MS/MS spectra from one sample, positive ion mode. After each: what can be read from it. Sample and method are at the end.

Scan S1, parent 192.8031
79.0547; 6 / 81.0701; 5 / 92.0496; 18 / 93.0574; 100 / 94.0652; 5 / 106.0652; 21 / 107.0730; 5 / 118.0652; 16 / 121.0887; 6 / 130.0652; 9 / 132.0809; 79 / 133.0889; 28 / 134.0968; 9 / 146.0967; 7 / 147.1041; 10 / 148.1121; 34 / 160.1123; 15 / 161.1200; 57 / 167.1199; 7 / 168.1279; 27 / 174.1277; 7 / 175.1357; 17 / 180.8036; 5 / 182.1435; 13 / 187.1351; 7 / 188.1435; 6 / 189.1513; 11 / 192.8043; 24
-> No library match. Formula: undetermined. Eluted at 6.2 min.

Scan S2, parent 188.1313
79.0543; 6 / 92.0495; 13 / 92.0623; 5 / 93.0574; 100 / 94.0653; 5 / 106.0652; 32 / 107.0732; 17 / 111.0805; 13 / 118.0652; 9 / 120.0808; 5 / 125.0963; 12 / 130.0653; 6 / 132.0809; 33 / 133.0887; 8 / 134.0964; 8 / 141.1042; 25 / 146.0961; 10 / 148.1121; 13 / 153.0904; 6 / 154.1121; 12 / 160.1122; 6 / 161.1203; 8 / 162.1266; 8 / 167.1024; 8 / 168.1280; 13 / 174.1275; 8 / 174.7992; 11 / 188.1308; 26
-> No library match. Formula: undetermined. By mass alone: 174.1275 C12H16N+, 160.1122 C11H14N+, 148.1121 C10H14N+, 146.0961 C10H12N+, 134.0964 C9H12N+, 132.0809 C9H10N+, 130.0653 C9H8N+, 120.0808 C8H10N+, 118.0652 C8H8N+. Eluted at 6.2 min.

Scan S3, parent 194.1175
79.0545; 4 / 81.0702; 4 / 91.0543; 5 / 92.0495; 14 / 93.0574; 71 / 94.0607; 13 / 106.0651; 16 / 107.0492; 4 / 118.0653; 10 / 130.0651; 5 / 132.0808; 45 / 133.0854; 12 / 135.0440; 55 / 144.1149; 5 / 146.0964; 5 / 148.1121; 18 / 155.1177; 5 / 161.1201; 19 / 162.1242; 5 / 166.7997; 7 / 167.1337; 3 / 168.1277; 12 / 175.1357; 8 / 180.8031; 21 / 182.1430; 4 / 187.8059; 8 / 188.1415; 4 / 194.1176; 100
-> Tentative composition C11H16NO2+. Eluted at 6.2 min.
Peak assignments: m/z 79.0545 C6H7+ | m/z 81.0702 C6H9+ | m/z 91.0543 C7H7+ | m/z 92.0495 C6H6N+ | m/z 93.0574 C6H7N+• | m/z 106.0651 C7H8N+ | m/z 107.0492 C7H7O+ | m/z 118.0653 C8H8N+ | m/z 130.0651 C9H8N+ | m/z 132.0808 C9H10N+ | m/z 135.0440 C8H7O2+ | m/z 146.0964 C10H12N+ | m/z 148.1121 C10H14N+ | m/z 194.1176 C11H16NO2+ (precursor)

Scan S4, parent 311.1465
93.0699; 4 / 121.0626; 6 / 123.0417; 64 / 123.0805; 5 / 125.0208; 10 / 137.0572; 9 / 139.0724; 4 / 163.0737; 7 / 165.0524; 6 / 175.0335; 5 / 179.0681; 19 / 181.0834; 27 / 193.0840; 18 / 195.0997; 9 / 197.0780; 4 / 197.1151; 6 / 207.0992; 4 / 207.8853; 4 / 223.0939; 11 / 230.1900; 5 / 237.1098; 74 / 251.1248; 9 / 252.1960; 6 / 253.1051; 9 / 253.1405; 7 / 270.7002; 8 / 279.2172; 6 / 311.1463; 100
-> Likely formula C14H24O6 ([M+Na]+, ion C14H24NaO6+). Eluted at 6.3 min.
Peak assignments: m/z 93.0699 C7H9+ | m/z 121.0626 C6H10NaO+ | m/z 123.0417 C5H8NaO2+ | m/z 123.0805 C8H11O+ | m/z 125.0208 C4H6NaO3+ | m/z 137.0572 C6H10NaO2+ | m/z 139.0724 C6H12NaO2+ | m/z 163.0737 C8H12NaO2+ | m/z 165.0524 C7H10NaO3+ | m/z 179.0681 C8H12NaO3+ | m/z 181.0834 C8H14NaO3+ | m/z 193.0840 C9H14NaO3+ | m/z 195.0997 C9H16NaO3+ | m/z 197.0780 C8H14NaO4+ | m/z 197.1151 C9H18NaO3+ | m/z 207.0992 C10H16NaO3+ | m/z 223.0939 C10H16NaO4+ | m/z 237.1098 C11H18NaO4+ | m/z 251.1248 C12H20NaO4+ | m/z 253.1051 C11H18NaO5+ | m/z 253.1405 C12H22NaO4+ | m/z 311.1463 C14H24NaO6+ (precursor)

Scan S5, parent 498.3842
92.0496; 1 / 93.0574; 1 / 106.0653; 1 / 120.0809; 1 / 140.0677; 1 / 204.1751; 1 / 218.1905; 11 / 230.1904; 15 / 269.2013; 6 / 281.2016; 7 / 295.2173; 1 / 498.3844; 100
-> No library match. Ranked ion formulas (unconfirmed): C34H48N3+, score 0.42. By mass alone: 106.0653 C7H8N+, 92.0496 C6H6N+. Eluted at 6.3 min.

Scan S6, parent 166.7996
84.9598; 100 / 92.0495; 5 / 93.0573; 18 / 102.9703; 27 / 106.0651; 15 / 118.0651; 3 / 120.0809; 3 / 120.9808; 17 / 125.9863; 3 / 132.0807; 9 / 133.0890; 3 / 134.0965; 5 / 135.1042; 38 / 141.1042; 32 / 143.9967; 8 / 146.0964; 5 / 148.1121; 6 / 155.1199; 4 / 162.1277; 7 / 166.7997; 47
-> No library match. Formula: undetermined. Eluted at 6.3 min.

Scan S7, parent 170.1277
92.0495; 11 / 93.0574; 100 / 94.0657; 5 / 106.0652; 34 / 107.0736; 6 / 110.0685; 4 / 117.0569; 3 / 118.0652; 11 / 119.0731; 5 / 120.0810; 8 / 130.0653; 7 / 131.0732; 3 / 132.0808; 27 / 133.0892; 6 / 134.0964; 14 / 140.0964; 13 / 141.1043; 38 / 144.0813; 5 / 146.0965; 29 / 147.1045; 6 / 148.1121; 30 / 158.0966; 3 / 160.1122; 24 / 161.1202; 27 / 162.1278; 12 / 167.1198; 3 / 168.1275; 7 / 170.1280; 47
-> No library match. Formula: undetermined. Eluted at 6.3 min.

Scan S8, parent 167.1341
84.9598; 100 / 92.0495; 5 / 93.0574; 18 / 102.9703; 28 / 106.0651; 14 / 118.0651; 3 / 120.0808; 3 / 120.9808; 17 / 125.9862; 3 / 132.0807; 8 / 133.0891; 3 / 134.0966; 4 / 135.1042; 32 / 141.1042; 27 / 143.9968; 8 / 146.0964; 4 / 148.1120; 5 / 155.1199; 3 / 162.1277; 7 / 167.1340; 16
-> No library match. Formula: undetermined. Eluted at 6.4 min.

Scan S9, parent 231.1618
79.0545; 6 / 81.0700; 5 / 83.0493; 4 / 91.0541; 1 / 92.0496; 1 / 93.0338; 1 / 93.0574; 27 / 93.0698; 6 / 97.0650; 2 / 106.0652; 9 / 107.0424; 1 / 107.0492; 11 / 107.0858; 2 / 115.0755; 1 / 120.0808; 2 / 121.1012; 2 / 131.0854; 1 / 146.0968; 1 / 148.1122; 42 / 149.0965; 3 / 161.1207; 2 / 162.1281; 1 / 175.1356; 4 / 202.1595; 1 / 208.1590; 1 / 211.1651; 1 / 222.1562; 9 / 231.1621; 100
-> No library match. Formula: undetermined. By mass alone: 148.1122 C10H14N+, 106.0652 C7H8N+, 81.0700 C6H9+. Eluted at 6.4 min.

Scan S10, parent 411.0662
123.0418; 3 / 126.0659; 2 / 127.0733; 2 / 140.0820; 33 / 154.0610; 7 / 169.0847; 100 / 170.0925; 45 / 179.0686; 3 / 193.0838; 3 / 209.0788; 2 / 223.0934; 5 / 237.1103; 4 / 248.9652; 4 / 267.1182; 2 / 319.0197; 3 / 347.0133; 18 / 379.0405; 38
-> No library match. Ranked ion formulas (unconfirmed): C10H16N6O10P+, score 0.09. Losses from the precursor: CH4O to 379.0405. By mass alone: 170.0925 C7H12N3O2+, 154.0610 C6H8N3O2+, 140.0820 C6H10N3O+. Eluted at 6.4 min.

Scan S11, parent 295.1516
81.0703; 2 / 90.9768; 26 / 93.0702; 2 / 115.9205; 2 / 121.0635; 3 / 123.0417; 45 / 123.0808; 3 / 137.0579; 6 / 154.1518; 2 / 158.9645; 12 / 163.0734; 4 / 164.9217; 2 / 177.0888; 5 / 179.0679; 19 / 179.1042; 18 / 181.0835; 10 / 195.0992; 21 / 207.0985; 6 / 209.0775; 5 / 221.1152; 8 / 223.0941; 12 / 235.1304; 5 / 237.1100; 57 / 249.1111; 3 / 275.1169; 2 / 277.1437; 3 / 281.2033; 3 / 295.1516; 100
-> Tentative composition C14H24NaO5+. Eluted at 6.4 min.
Peak assignments: m/z 123.0417 C5H8NaO2+ | m/z 123.0808 C8H11O+ | m/z 137.0579 C6H10NaO2+ | m/z 163.0734 C8H12NaO2+ | m/z 177.0888 C9H14NaO2+ | m/z 179.0679 C8H12NaO3+ | m/z 179.1042 C9H16NaO2+ | m/z 181.0835 C8H14NaO3+ | m/z 195.0992 C9H16NaO3+ | m/z 207.0985 C10H16NaO3+ | m/z 221.1152 C11H18NaO3+ | m/z 223.0941 C10H16NaO4+ | m/z 235.1304 C12H20NaO3+ | m/z 237.1100 C11H18NaO4+ | m/z 295.1516 C14H24NaO5+ (precursor)

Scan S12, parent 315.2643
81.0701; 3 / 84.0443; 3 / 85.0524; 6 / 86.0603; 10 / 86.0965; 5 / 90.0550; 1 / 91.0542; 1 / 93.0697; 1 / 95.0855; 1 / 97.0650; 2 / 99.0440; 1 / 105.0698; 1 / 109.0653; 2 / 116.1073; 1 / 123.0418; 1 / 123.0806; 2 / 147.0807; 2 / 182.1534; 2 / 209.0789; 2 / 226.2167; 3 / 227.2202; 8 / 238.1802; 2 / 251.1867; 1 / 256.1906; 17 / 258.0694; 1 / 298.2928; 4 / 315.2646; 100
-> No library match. Formula: undetermined. Losses from the precursor: C3H9N to 256.1906. By mass alone: 123.0806 C8H11O+, 116.1073 C6H14NO+, 109.0653 C7H9O+, 105.0698 C8H9+, 99.0440 C5H7O2+, 97.0650 C6H9O+, 95.0855 C7H11+, 93.0697 C7H9+, 91.0542 C7H7+, 90.0550 C3H8NO2+, 86.0965 C5H12N+, 86.0603 C4H8NO+, 84.0443 C4H6NO+, 81.0701 C6H9+. Eluted at 6.5 min.

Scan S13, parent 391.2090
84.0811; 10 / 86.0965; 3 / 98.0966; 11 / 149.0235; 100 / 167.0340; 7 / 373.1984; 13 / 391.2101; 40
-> Likely formula C20H32O6 ([M+Na]+, ion C20H32NaO6+). This scan alone may not settle the call. Eluted at 6.5 min.
Peak assignments: m/z 149.0235 C8H5O3+ | m/z 167.0340 C8H7O4+ | m/z 373.1984 C20H30NaO5+ | m/z 391.2101 C20H32NaO6+ (precursor)

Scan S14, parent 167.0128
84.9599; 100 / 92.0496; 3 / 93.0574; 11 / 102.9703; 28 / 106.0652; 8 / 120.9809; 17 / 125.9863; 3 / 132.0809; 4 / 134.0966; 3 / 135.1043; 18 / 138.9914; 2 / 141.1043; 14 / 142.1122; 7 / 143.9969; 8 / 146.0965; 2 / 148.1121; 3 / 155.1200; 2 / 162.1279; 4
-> Probably not a sample metabolite as such: calcium adduct ion, CaC5H7N2O2+. Eluted at 6.5 min.

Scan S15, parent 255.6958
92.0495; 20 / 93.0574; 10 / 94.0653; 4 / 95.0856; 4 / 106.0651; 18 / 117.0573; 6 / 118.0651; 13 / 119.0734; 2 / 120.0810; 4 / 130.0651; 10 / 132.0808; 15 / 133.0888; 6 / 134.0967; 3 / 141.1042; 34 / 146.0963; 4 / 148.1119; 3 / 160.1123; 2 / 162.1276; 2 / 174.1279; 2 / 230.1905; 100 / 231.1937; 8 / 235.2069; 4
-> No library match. Formula: undetermined. Eluted at 6.5 min.

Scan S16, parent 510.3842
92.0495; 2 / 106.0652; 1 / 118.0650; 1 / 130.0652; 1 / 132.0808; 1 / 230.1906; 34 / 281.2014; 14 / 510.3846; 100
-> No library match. Ranked ion formulas (unconfirmed): C35H48N3+, score 0.41. Eluted at 6.6 min.

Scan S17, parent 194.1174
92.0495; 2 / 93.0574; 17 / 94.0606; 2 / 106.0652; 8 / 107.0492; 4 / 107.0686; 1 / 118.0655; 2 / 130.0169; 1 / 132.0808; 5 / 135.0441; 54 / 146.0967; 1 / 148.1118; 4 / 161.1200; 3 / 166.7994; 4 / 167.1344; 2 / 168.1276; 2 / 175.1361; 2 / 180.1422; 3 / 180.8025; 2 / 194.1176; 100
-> Likely formula C11H15NO2 ([M+H]+, ion C11H16NO2+). Eluted at 6.6 min.
Peak assignments: m/z 93.0574 C6H7N+• | m/z 106.0652 C7H8N+ | m/z 107.0492 C7H7O+ | m/z 132.0808 C9H10N+ | m/z 135.0441 C8H7O2+ | m/z 148.1118 C10H14N+ | m/z 194.1176 C11H16NO2+ (precursor)

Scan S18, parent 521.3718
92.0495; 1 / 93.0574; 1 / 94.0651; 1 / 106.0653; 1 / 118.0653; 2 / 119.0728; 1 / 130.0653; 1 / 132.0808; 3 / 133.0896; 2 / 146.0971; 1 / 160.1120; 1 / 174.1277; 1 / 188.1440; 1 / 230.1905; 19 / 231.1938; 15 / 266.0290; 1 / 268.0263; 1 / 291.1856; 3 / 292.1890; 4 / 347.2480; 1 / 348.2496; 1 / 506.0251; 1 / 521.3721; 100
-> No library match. Formula: undetermined. By mass alone: 160.1120 C11H14N+, 132.0808 C9H10N+, 130.0653 C9H8N+, 118.0653 C8H8N+, 106.0653 C7H8N+, 92.0495 C6H6N+. Eluted at 6.6 min.

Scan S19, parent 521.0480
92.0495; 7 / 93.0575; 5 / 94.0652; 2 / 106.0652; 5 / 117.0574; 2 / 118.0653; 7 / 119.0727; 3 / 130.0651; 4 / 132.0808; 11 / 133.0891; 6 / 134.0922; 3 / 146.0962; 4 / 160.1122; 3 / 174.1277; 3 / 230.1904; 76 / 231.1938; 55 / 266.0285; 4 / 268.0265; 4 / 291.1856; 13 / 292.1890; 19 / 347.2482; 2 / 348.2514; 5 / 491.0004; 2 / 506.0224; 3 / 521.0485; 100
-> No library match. Formula: undetermined. By mass alone: 146.0962 C10H12N+, 132.0808 C9H10N+, 130.0651 C9H8N+, 118.0653 C8H8N+, 106.0652 C7H8N+, 92.0495 C6H6N+. Eluted at 6.6 min.

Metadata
Species named by the depositors: Coral
MS platform: Q Exactive
Dataset: Coral Organelles
